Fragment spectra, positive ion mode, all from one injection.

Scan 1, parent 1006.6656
strong (>30%): 264.2682 [C18H34N+]
medium (5-30%): 252.2682 [C17H34N+] 265.2716 282.2787 [C18H36NO+]
weak (<5%): 97.0284 127.0387 145.0493 227.2001 256.2631 504.5133 520.5078
Call: [M+H-H2O]+ of C52H97NO18; a weak lead is iGb3Cer d18:1/16:0, CCCCCCCCCCCCCC=CC(O)C(COC1OC(CO)C(OC2OC(CO)C(O)C(OC3OC(CO)C(O)C(O)C3O)C2O)C(O)C1O)NC(=O)CCCCCCCCCCCCCCC or something close to it. Likely class: Sphingolipids. Eluted at 51.2 min.
Structure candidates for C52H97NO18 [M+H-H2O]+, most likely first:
CCCCCCCCCCCCCC=CC(O)C(COC1OC(CO)C(OC2OC(CO)C(OC3OC(CO)C(O)C(O)C3O)C(O)C2O)C(O)C1O)NC(=O)CCCCCCCCCCCCCCC, p=0.24
iGb3Cer d18:1/16:0, CCCCCCCCCCCCCC=CC(O)C(COC1OC(CO)C(OC2OC(CO)C(O)C(OC3OC(CO)C(O)C(O)C3O)C2O)C(O)C1O)NC(=O)CCCCCCCCCCCCCCC, p=0.06
CCCCCCCCCCCCCC=CC(O)C(COC1OC(COC2OC(COC3OC(CO)C(O)C(O)C3O)C(O)C(O)C2O)C(O)C(O)C1O)NC(=O)CCCCCCCCCCCCCCC, p=0.04
none of these, p=0.66

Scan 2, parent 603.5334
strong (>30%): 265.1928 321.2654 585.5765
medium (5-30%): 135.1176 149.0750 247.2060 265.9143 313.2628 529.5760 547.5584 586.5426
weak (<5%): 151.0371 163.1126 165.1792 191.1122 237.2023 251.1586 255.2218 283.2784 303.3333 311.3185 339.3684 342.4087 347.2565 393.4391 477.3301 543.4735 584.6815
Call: Ion formula probably C39H71O4+. Eluted at 51.2 min.

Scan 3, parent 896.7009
strong (>30%): 227.2000 [C14H27O2+] 255.2313 [C16H31O2+] 283.2627 [C18H35O2+]
Call: [M+NH4]+ of C48H94O13; a weak lead is CCCCCCCCCCCCCCCC(=O)OCCOCCOCCOCCOCCOCCOCCOCCOCCOCCOC(=O)CCCCCCCCCCC or something close to it. Likely class: Glycerolipids. Eluted at 51.4 min.
Structure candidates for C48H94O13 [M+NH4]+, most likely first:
CCCCCCCCCCCCCCCC(=O)OCCOCCOCCOCCOCCOCCOCCOCCOCCOCCOC(=O)CCCCCCCCCCC, p=0.62
none of these, p=0.38

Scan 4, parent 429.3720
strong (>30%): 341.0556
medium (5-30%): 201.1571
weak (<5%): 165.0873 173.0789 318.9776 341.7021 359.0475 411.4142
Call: Reads as siloxane background ion. This scan alone may not settle the call. Eluted at 51.4 min.

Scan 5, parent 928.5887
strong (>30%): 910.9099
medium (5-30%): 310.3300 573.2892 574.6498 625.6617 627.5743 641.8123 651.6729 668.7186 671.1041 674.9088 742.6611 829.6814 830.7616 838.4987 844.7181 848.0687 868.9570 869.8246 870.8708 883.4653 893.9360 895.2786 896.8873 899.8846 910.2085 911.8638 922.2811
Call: Ion formula probably C49H87NO13P+. Some main peaks are unassigned, so the spectrum may be mixed. Eluted at 51.4 min.

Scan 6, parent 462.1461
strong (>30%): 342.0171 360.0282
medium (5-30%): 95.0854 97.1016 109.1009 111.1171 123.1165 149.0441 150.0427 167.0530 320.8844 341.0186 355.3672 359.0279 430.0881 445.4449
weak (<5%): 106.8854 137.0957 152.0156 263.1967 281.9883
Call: Low-mass fragments fit 111.1171 C8H15+, 97.1016 C7H13+. Eluted at 51.5 min.

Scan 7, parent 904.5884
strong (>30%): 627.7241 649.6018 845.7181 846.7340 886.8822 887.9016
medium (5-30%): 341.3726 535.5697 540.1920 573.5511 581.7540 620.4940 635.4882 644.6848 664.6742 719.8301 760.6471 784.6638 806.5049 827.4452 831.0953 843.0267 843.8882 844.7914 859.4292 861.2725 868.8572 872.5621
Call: Ion formula probably C47H87NO13P+. Some main peaks are unassigned, so the spectrum may be mixed. Eluted at 51.8 min.

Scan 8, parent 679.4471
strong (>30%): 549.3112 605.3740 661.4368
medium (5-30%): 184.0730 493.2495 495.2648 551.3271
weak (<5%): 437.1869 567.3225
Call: Precursor loses H2O to 661.4368. Tentative formulas, best first: C44H59N2O4+, score 0.14; C37H63N2O9+, score 0.10. Eluted at 51.8 min.

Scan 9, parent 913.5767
strong (>30%): 653.6278 [C45H81O2+]
medium (5-30%): 369.2987 [C22H41O4+] 782.6704
weak (<5%): 341.2919 627.6312 654.5607 730.6777 781.6942 881.8357 895.7262
Call: Ion C49H86O13P+, likely [M+H]+ of C49H85O13P; structure open. This scan alone may not settle the call. Eluted at 52.6 min.

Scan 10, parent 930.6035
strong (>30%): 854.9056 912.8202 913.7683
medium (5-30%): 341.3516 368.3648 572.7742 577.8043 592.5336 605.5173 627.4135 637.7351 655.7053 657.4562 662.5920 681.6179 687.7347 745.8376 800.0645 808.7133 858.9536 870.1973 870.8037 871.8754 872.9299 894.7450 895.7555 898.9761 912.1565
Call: Ion formula probably C49H89NO13P+. Some main peaks are unassigned, so the spectrum may be mixed. Eluted at 52.6 min.

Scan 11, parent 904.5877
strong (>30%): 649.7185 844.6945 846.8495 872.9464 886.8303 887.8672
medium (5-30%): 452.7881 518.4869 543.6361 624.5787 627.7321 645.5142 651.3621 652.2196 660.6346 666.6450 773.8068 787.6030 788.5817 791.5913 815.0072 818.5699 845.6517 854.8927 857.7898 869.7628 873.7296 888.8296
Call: Ion formula probably C47H87NO13P+. Some main peaks are unassigned, so the spectrum may be mixed. Eluted at 52.8 min.

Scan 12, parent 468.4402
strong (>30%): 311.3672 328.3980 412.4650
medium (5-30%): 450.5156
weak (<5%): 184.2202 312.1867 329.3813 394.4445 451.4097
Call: The ion is C29H58NO3+. This scan alone may not settle the call. Eluted at 52.9 min.

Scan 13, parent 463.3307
strong (>30%): 350.1987 351.2060 [C22H27N2O2+ loss of C8H16] 463.3311 [C30H43N2O2+ (precursor)]
medium (5-30%): 239.0812 [C14H11N2O2+] 251.0810 [C15H11N2O2+]
weak (<5%): 445.3208 [C30H41N2O+ loss of H2O]
Call: [M+H]+ of C30H42N2O2; a weak lead is 1,4-bis(octylamino)anthracene-9,10-dione, CCCCCCCCNc1ccc(NCCCCCCCC)c2c1C(=O)c1ccccc1C2=O or something close to it. Likely class: Anthracenes. Eluted at 53.0 min.
Structure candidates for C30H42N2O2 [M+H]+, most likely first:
1,4-bis(octylamino)anthracene-9,10-dione, CCCCCCCCNc1ccc(NCCCCCCCC)c2c1C(=O)c1ccccc1C2=O, p=0.13
1,4-bis(2-ethylhexylamino)anthracene-9,10-dione, CCCCC(CC)CNc1ccc(NCC(CC)CCCC)c2c1C(=O)c1ccccc1C2=O, p=0.13
none of these, p=0.74

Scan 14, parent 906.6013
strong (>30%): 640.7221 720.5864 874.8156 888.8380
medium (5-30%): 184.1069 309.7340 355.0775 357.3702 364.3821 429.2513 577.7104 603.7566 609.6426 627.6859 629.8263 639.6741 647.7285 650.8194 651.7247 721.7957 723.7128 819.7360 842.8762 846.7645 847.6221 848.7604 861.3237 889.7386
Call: Ion formula probably C47H89NO13P+. This ion alone may not settle the call. Some main peaks are unassigned, so the spectrum may be mixed. Eluted at 53.1 min.

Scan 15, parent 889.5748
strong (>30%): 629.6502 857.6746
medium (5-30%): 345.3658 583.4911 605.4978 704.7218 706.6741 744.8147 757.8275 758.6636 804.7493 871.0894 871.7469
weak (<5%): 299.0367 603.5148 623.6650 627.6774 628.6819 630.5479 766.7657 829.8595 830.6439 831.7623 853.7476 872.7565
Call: Ion formula probably C47H86O13P+. This scan alone may not settle the call. Some main peaks are unassigned, so the spectrum may be mixed. Eluted at 53.1 min.

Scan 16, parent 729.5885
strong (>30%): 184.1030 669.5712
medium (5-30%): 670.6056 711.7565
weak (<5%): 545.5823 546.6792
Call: Ion formula probably C41H82N2O6P+. This scan alone may not settle the call. Some main peaks are unassigned, so the spectrum may be mixed. Eluted at 53.1 min.

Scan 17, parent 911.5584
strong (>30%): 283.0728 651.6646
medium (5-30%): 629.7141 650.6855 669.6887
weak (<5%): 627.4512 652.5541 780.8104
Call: Ion formula probably C47H85NaO13P+. This scan alone may not settle the call. Some main peaks are unassigned, so the spectrum may be mixed. Eluted at 53.1 min.

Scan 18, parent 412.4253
strong (>30%): 394.4160 [C25H52N3+ loss of H2O] 395.4257
medium (5-30%): 301.2481 313.2895 328.3586 [C21H46NO+ loss of C4H8N2] 340.4149 352.3707 [C22H46N3+ loss of C3H8O] 356.4223 367.4482 368.3691 370.3953 377.3956 384.4370
weak (<5%): 151.1823 203.2225 284.3333 295.3139 298.2938 353.3125 354.3839 [C22H48N3+ loss of C3H6O] 358.7058 359.3802 382.4510 403.4379
Call: Ion formula probably C25H54N3O+. This scan alone may not settle the call. Eluted at 53.2 min.

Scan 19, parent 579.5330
strong (>30%): 95.0855 [C7H11+] 109.1010 [C8H13+] 579.5327 [C37H71O4+ (precursor)]
medium (5-30%): 97.1011 [C7H13+] 111.1167 [C8H15+] 123.1166 [C9H15+] 137.1321 [C10H17+] 239.2363 [C16H31O+] 267.2677 [C18H35O+]
weak (<5%): 96.0886 99.0803 121.1009 125.1323 [C9H17+] 135.1165 151.1477 [C11H19+] 165.1633 [C12H21+] 179.1790 221.2258 [C16H29+] 249.2568 [C18H33+]
Call: Ion formula probably C37H71O4+. Eluted at 53.7 min.

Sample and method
Species: Homo sapiens
MS platform: LTQ Orbitrap Velos
Study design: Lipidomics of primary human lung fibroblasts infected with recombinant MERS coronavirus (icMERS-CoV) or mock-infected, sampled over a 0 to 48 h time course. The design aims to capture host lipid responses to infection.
Run details: treatment: mock infection (control); material: primary lung fibroblasts; time: 24 h; method: lipidomics LC-MS/MS, HSST3 column, positive mode
Study: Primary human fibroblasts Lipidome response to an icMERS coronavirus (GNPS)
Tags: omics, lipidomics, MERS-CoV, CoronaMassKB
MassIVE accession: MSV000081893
